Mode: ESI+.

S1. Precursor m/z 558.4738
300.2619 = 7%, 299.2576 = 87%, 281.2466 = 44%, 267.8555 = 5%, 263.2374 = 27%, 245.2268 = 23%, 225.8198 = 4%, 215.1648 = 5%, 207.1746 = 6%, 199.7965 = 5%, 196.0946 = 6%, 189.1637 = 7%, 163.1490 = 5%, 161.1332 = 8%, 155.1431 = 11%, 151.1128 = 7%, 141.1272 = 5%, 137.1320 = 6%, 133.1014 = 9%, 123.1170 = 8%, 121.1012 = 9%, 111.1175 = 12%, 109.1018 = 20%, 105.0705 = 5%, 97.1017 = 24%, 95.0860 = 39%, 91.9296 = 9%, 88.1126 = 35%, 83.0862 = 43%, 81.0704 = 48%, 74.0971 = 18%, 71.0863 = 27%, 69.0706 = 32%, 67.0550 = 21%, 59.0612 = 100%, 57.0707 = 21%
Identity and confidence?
Composition C32H64NO6+; not identified further. A better scan would help confirm this. RT 3.4 min.
Peaks: 263.2374: C18H31O+ | 245.2268: C18H29+ | 215.1648: C12H23O3+ | 207.1746: C14H23O+ | 189.1637: C14H21+ | 163.1490: C12H19+ | 161.1332: C12H17+ | 155.1431: C10H19O+ | 151.1128: C10H15O+ | 141.1272: C9H17O+ | 133.1014: C10H13+ | 123.1170: C9H15+ | 121.1012: C9H13+ | 111.1175: C8H15+ | 109.1018: C8H13+ | 105.0705: C8H9+ | 97.1017: C7H13+ | 95.0860: C7H11+ | 83.0862: C6H11+ | 81.0704: C6H9+ | 71.0863: C5H11+ | 69.0706: C5H9+ | 67.0550: C5H7+ | 57.0707: C4H9+

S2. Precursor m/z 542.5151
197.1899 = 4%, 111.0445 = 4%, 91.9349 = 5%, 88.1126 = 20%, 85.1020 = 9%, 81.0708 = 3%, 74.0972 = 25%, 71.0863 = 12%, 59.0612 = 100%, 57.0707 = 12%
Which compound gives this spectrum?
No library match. Formula: undetermined. Low-mass fragments fit 88.1126 C5H14N+, 85.1020 C6H13+, 74.0972 C4H12N+, 71.0863 C5H11+, 59.0612 C2H7N2+, 57.0707 C4H9+. RT 3.4 min.

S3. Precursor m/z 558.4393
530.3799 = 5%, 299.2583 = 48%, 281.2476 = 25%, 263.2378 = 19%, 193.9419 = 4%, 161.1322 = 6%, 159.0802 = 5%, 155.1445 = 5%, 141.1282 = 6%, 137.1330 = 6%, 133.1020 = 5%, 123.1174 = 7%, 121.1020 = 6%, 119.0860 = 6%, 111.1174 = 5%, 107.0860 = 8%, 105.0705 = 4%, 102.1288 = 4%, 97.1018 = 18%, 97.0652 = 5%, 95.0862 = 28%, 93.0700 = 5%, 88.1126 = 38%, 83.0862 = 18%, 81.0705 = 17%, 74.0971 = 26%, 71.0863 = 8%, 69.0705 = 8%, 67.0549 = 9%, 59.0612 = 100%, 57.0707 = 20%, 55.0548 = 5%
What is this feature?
Ion formula probably C31H60NO7+. Likely class: Glycerolipids. A better scan would help confirm this. RT 3.4 min.
Peaks: 299.2583: C18H35O3+ | 281.2476: C18H33O2+ | 263.2378: C18H31O+ | 161.1322: C12H17+ | 159.0802: C11H11O+ | 155.1445: C10H19O+ | 141.1282: C9H17O+ | 137.1330: C10H17+ | 133.1020: C10H13+ | 123.1174: C9H15+ | 121.1020: C9H13+ | 119.0860: C9H11+ | 111.1174: C8H15+ | 107.0860: C8H11+ | 97.1018: C7H13+ | 97.0652: C6H9O+ | 95.0862: C7H11+ | 93.0700: C7H9+ | 83.0862: C6H11+ | 81.0705: C6H9+ | 71.0863: C5H11+ | 69.0705: C5H9+ | 67.0549: C5H7+ | 57.0707: C4H9+ | 55.0548: C4H7+

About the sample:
Sample origin: Homo sapiens
Material: plasma
Extract: chloroform/methanol (2:1)
Data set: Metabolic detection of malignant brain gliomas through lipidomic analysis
Tags: Malignant brain gliomas, Lipidomics
